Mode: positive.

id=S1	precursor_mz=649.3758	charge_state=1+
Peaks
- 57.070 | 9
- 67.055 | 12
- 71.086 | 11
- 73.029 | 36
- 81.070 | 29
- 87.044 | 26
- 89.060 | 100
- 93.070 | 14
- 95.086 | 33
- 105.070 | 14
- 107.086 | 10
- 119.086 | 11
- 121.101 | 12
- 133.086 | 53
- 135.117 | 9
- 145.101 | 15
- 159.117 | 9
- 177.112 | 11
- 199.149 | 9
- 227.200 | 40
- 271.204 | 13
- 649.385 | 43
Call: Small ions: 145.101 C11H13+, 135.117 C10H15+, 121.101 C9H13+, 119.086 C9H11+, 107.086 C8H11+, 105.070 C8H9+, 95.086 C7H11+, 93.070 C7H9+, 89.060 C4H9O2+, 87.044 C4H7O2+, 81.070 C6H9+, 73.029 C3H5O2+, 71.086 C5H11+, 67.055 C5H7+, 57.070 C4H9+. Candidate ion formulas, none certain: C36H57O8S+, score 0.16; C30H58NaO13+, score 0.13. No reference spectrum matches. Eluted at 364 s.

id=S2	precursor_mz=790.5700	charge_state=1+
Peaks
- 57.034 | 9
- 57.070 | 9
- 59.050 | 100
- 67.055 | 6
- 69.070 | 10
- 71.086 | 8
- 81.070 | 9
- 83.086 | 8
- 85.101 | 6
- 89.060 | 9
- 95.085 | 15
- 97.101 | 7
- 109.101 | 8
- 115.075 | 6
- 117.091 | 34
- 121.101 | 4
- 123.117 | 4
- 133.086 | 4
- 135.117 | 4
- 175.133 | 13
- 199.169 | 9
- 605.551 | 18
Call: Small ions: 117.091 C6H13O2+, 115.075 C6H11O2+, 109.101 C8H13+, 97.101 C7H13+, 95.085 C7H11+, 89.060 C4H9O2+, 85.101 C6H13+, 83.086 C6H11+, 81.070 C6H9+, 71.086 C5H11+, 69.070 C5H9+, 67.055 C5H7+, 59.050 C3H7O+, 57.070 C4H9+, 57.034 C3H5O+. Formula: undetermined. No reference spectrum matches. Eluted at 367 s.

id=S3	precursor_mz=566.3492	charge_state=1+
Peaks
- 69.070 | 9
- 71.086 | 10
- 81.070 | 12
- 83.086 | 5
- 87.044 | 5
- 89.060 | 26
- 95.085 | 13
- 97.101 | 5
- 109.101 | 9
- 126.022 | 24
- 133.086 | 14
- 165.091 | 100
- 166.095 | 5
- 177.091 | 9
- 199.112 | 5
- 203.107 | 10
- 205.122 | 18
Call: Small ions: 165.091 C10H13O2+, 109.101 C8H13+, 95.085 C7H11+, 89.060 C4H9O2+, 87.044 C4H7O2+, 81.070 C6H9+, 71.086 C5H11+, 69.070 C5H9+. Formula: undetermined. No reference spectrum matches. Eluted at 368 s.

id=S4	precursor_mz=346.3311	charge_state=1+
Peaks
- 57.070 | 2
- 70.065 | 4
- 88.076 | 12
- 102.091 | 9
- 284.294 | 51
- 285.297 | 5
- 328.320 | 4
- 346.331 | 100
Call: Tentatively 2-[2-(2-hydroxyethoxy)ethyl-tetradecylamino]ethanol, CCCCCCCCCCCCCCN(CCO)CCOCCO or a related isomer (C20H43NO3, [M+H]+). Confidence 0.54. Eluted at 349 s.
Possible structures for C20H43NO3 [M+H]+ (probability): 0.54 2-[2-(2-hydroxyethoxy)ethyl-tetradecylamino]ethanol, CCCCCCCCCCCCCCN(CCO)CCOCCO; 0.46 not listed
Peak formulas, by exact mass: 346.331 C20H44NO3+ precursor; 328.320 C20H42NO2+ (H2O lost); 284.294 C18H38NO+ (C2H6O2 lost); 102.091 C5H12NO+; 88.076 C4H10NO+; 70.065 C4H8N+; 57.070 C4H9+

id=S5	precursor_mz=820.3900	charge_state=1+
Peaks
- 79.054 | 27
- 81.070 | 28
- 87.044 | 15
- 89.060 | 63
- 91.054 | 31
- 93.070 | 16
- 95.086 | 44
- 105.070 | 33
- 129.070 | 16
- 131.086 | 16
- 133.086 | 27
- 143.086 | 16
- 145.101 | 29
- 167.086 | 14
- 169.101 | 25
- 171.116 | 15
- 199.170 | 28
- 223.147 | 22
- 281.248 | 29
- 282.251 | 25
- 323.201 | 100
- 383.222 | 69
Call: Small ions: 171.116 C13H15+, 169.101 C13H13+, 145.101 C11H13+, 143.086 C11H11+, 131.086 C10H11+, 129.070 C10H9+, 105.070 C8H9+, 95.086 C7H11+, 93.070 C7H9+, 91.054 C7H7+, 89.060 C4H9O2+, 87.044 C4H7O2+, 81.070 C6H9+, 79.054 C6H7+. Formula: undetermined. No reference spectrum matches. Eluted at 368 s.

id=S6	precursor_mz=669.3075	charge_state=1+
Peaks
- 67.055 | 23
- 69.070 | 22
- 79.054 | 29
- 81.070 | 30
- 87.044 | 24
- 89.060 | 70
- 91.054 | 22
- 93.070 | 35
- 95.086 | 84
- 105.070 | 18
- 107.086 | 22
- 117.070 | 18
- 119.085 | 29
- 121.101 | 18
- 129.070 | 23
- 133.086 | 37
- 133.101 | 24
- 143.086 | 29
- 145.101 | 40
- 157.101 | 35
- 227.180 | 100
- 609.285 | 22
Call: Losses from the precursor: C2H4O2 to 609.285. Small ions: 157.101 C12H13+, 145.101 C11H13+, 143.086 C11H11+, 129.070 C10H9+, 121.101 C9H13+, 119.085 C9H11+, 117.070 C9H9+, 107.086 C8H11+, 105.070 C8H9+, 95.086 C7H11+, 93.070 C7H9+, 91.054 C7H7+, 89.060 C4H9O2+, 87.044 C4H7O2+, 81.070 C6H9+, 79.054 C6H7+, 69.070 C5H9+, 67.055 C5H7+. Candidate ion formulas, none certain: C28H49N2O16+, score 0.18. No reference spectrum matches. Eluted at 373 s.

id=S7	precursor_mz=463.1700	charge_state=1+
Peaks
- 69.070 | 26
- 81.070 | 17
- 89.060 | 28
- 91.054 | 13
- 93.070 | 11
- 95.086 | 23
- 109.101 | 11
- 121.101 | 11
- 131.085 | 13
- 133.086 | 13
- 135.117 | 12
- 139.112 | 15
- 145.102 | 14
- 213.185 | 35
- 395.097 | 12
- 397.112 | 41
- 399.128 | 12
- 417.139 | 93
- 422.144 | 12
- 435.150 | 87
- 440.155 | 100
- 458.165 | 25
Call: Small ions: 145.102 C11H13+, 139.112 C9H15O+, 135.117 C10H15+, 131.085 C10H11+, 121.101 C9H13+, 109.101 C8H13+, 95.086 C7H11+, 93.070 C7H9+, 91.054 C7H7+, 89.060 C4H9O2+, 81.070 C6H9+, 69.070 C5H9+. Formula: undetermined. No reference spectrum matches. Eluted at 375 s.

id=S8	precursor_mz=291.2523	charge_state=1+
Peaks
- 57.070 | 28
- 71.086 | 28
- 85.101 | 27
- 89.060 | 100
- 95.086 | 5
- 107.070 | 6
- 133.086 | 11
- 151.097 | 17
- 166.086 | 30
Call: Tentatively 2-[2-(2-decoxyethoxy)ethoxy]ethanol, CCCCCCCCCCOCCOCCOCCO or a related isomer (C16H34O4, [M+H]+). Confidence 0.52. Eluted at 378 s.
Possible structures for C16H34O4 [M+H]+ (probability): 0.52 2-[2-(2-decoxyethoxy)ethoxy]ethanol, CCCCCCCCCCOCCOCCOCCO; 0.04 2-[2-(2-decan-2-yloxyethoxy)ethoxy]ethanol, CCCCCCCCC(C)OCCOCCOCCO; 0.44 not listed
Peak formulas, by exact mass: 151.097 C6H15O4+; 107.070 C4H11O3+; 95.086 C7H11+; 85.101 C6H13+; 71.086 C5H11+; 57.070 C4H9+

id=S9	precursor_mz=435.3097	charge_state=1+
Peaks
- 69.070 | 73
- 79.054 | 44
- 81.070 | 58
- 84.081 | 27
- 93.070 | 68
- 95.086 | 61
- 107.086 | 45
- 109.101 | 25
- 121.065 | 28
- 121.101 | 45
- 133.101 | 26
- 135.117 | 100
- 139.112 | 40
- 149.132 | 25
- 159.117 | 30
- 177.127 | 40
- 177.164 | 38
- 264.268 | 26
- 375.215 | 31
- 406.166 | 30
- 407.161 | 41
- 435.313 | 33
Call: Small ions: 149.132 C11H17+, 139.112 C9H15O+, 135.117 C10H15+, 121.101 C9H13+, 121.065 C8H9O+, 109.101 C8H13+, 107.086 C8H11+, 95.086 C7H11+, 93.070 C7H9+, 84.081 C5H10N+, 81.070 C6H9+, 79.054 C6H7+, 69.070 C5H9+. Formula: undetermined. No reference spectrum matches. Eluted at 354 s.

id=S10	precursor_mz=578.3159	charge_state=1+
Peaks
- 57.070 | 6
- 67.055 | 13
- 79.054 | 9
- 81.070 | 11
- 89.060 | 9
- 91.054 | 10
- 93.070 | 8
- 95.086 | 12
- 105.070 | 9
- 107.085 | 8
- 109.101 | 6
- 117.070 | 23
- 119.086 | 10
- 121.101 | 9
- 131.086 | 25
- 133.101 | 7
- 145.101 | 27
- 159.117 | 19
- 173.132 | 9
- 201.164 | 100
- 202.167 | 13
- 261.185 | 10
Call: C27H48NO12+; most likely C27H44O12 as [M+NH4]+. No structure assigned. Confidence 0.88. Eluted at 369 s.
Peak formulas, by exact mass: 261.185 C17H25O2+; 201.164 C15H21+; 173.132 C13H17+; 159.117 C12H15+; 145.101 C11H13+; 131.086 C10H11+; 121.101 C9H13+; 119.086 C9H11+; 117.070 C9H9+; 109.101 C8H13+; 107.085 C8H11+; 105.070 C8H9+; 95.086 C7H11+; 93.070 C7H9+; 91.054 C7H7+; 89.060 C4H9O2+; 81.070 C6H9+; 79.054 C6H7+; 67.055 C5H7+; 57.070 C4H9+

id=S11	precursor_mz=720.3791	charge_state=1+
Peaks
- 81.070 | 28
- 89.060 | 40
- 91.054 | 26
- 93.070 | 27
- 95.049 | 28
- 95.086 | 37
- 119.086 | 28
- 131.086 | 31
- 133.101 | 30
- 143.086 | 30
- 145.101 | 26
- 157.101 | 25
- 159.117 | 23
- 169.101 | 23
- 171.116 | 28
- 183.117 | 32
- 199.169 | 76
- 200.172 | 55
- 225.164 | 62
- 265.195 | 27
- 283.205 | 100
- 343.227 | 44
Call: Candidate ion formulas, none certain: C34H58NO15+, score 0.71. Top candidate: [M+NH4]+ of C34H54O15. Assuming C34H58NO15+: main product ions: 343.227 C22H31O3+, 283.205 C20H27O+, 265.195 C20H25+, 225.164 C17H21+, 199.169 C12H23O2+, 183.117 C14H15+, 171.116 C13H15+, 169.101 C13H13+, 159.117 C12H15+, 157.101 C12H13+, 145.101 C11H13+, 143.086 C11H11+, 131.086 C10H11+, 119.086 C9H11+, 95.086 C7H11+, 95.049 C6H7O+, 93.070 C7H9+, 91.054 C7H7+, 89.060 C4H9O2+, 81.070 C6H9+. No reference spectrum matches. Eluted at 355 s.

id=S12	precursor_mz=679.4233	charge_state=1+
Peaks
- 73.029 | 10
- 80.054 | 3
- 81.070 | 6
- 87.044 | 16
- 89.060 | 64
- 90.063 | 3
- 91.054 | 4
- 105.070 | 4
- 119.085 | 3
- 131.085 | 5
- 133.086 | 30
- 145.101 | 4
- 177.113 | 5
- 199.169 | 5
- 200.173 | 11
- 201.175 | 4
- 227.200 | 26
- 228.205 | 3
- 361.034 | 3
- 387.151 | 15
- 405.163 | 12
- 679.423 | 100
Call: [M+Na]+ of C32H64O13; best candidate, uncertain: CCCCCCCCCC(=O)OCCOCCOCCOCCOCCOCCOCCOCCOCCOCCOCCO. Another ion of the same compound would help confirm this. Confidence 0.64. Eluted at 361 s.
Peak formulas, by exact mass: 679.423 C32H64NaO13+ precursor; 227.200 C14H27O2+; 199.169 C12H23O2+; 177.113 C8H17O4+; 145.101 C11H13+; 131.085 C10H11+; 119.085 C9H11+; 105.070 C8H9+; 91.054 C7H7+; 89.060 C4H9O2+; 87.044 C4H7O2+; 81.070 C6H9+; 73.029 C3H5O2+

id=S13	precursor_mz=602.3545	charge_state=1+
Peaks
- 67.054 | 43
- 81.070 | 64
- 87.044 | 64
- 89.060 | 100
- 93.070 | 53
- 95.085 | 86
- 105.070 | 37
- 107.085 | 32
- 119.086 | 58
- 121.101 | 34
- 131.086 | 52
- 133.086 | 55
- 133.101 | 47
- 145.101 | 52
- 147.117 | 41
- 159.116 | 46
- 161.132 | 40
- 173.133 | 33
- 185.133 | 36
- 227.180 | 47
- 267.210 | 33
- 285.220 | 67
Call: Small ions: 173.133 C13H17+, 161.132 C12H17+, 159.116 C12H15+, 147.117 C11H15+, 145.101 C11H13+, 131.086 C10H11+, 121.101 C9H13+, 119.086 C9H11+, 107.085 C8H11+, 105.070 C8H9+, 95.085 C7H11+, 93.070 C7H9+, 89.060 C4H9O2+, 87.044 C4H7O2+, 81.070 C6H9+, 67.054 C5H7+. Candidate ion formulas, none certain: C30H52NO11+, score 0.11. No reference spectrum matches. Eluted at 372 s.

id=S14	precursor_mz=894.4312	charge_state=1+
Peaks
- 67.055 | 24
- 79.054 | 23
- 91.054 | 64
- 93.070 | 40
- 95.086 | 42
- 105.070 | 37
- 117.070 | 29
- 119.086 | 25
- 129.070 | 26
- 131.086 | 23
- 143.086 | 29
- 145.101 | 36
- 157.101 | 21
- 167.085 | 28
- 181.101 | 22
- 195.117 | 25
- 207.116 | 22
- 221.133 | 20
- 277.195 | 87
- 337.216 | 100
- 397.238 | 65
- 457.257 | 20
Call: Small ions: 157.101 C12H13+, 145.101 C11H13+, 143.086 C11H11+, 131.086 C10H11+, 129.070 C10H9+, 119.086 C9H11+, 117.070 C9H9+, 105.070 C8H9+, 95.086 C7H11+, 93.070 C7H9+, 91.054 C7H7+, 79.054 C6H7+, 67.055 C5H7+. Formula: undetermined. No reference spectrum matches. Eluted at 368 s.

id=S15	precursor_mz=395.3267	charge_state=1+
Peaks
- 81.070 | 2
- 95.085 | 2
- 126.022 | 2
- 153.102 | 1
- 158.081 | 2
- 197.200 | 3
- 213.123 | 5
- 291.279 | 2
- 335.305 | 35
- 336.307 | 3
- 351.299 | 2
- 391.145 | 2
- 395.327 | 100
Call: Tentative composition C23H43N2O3+. Confidence 0.61. Eluted at 354 s.
Peak formulas, by exact mass: 395.327 C23H43N2O3+ precursor; 335.305 C21H39N2O+ (C2H4O2 lost); 291.279 C19H35N2+; 213.123 C10H17N2O3+; 197.200 C12H25N2+; 158.081 C7H12NO3+; 153.102 C8H13N2O+; 95.085 C7H11+; 81.070 C6H9+

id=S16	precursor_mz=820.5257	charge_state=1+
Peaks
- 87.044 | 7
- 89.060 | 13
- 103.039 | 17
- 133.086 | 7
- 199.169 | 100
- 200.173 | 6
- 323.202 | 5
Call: Small ions: 103.039 C4H7O3+, 89.060 C4H9O2+, 87.044 C4H7O2+. Formula: undetermined. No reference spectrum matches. Eluted at 362 s.

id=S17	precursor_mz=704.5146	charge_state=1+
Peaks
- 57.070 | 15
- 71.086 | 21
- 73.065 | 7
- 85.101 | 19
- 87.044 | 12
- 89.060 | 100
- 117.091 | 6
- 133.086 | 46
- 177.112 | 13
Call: Tentatively CCCCCCCCCCOCCOCCOCCOCCOCCOCCOCCOCCOCCOCCOCCOCCO or a related isomer (C34H70O13, [M+NH4]+). Confidence 0.58. Eluted at 375 s.
Possible structures for C34H70O13 [M+NH4]+ (probability): 0.58 CCCCCCCCCCOCCOCCOCCOCCOCCOCCOCCOCCOCCOCCOCCOCCO; 0.42 not listed
Peak formulas, by exact mass: 177.112 C8H17O4+; 117.091 C6H13O2+; 89.060 C4H9O2+; 87.044 C4H7O2+; 85.101 C6H13+; 73.065 C4H9O+; 71.086 C5H11+; 57.070 C4H9+

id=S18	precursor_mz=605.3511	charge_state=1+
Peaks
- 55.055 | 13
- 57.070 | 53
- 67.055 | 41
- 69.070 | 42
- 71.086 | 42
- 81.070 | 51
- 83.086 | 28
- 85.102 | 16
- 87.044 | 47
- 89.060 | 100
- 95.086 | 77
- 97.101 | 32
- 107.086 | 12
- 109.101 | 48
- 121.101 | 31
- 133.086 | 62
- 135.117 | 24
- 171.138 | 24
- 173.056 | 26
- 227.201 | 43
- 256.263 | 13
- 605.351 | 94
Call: Small ions: 173.056 C6H9N2O4+, 171.138 C10H19O2+, 135.117 C10H15+, 121.101 C9H13+, 109.101 C8H13+, 107.086 C8H11+, 97.101 C7H13+, 95.086 C7H11+, 89.060 C4H9O2+, 87.044 C4H7O2+, 85.102 C6H13+, 83.086 C6H11+, 81.070 C6H9+, 71.086 C5H11+, 69.070 C5H9+, 67.055 C5H7+, 57.070 C4H9+, 55.055 C4H7+. Candidate ion formulas, none certain: C30H53O12+, score 0.42; C26H49N6O10+, score 0.08. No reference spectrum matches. Eluted at 364 s.

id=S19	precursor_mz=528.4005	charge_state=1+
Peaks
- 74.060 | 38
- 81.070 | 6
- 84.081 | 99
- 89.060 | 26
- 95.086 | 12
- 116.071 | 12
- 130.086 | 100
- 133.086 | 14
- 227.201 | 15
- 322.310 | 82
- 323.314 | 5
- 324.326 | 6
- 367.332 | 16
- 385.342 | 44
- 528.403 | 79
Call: Small ions: 130.086 C6H12NO2+, 116.071 C5H10NO2+, 95.086 C7H11+, 89.060 C4H9O2+, 84.081 C5H10N+, 81.070 C6H9+, 74.060 C3H8NO+. Candidate ion formulas, none certain: C28H54N3O6+, score 0.27. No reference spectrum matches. Eluted at 354 s.

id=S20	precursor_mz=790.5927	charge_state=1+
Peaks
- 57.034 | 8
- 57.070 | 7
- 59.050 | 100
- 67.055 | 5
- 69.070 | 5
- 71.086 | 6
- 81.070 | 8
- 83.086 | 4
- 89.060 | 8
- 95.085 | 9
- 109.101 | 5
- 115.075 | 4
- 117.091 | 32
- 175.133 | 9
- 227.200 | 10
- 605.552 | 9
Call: Small ions: 117.091 C6H13O2+, 95.085 C7H11+, 89.060 C4H9O2+, 81.070 C6H9+, 71.086 C5H11+, 59.050 C3H7O+, 57.070 C4H9+, 57.034 C3H5O+. Formula: undetermined. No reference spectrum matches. Eluted at 369 s.

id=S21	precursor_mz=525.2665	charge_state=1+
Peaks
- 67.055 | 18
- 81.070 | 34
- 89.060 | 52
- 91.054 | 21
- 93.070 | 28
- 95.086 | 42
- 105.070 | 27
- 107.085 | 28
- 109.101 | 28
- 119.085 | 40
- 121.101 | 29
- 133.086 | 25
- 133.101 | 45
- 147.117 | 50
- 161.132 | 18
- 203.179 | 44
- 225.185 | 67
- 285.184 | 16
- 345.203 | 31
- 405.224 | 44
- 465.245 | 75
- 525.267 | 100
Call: Losses from the precursor: C2H4O2 to 465.245, C6H12O6 to 345.203. Small ions: 161.132 C12H17+, 147.117 C11H15+, 121.101 C9H13+, 119.085 C9H11+, 109.101 C8H13+, 107.085 C8H11+, 105.070 C8H9+, 95.086 C7H11+, 93.070 C7H9+, 91.054 C7H7+, 89.060 C4H9O2+, 81.070 C6H9+, 67.055 C5H7+. Candidate ion formulas, none certain: C25H42NaO10+, score 0.14. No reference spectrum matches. Eluted at 380 s.

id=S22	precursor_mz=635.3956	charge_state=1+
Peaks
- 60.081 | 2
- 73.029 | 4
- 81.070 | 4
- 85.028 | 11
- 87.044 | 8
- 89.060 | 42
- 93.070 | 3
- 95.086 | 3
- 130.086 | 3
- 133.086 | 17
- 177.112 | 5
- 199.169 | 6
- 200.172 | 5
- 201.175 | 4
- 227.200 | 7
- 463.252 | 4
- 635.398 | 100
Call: Small ions: 130.086 C6H12NO2+, 95.086 C7H11+, 93.070 C7H9+, 89.060 C4H9O2+, 87.044 C4H7O2+, 85.028 C4H5O2+, 81.070 C6H9+, 73.029 C3H5O2+, 60.081 C3H10N+. Formula: undetermined. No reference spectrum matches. Eluted at 360 s.

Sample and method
Species: Homo sapiens
MS platform: Q Exactive
Study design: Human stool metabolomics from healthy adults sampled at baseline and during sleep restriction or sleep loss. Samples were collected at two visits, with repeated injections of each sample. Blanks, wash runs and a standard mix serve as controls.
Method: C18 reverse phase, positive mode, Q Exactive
Extract: ethanol-water (9:1)
Material: stool
Treatment: baseline (normal sleep)
Time: visit 1
Data set: ONR Primary - Stool
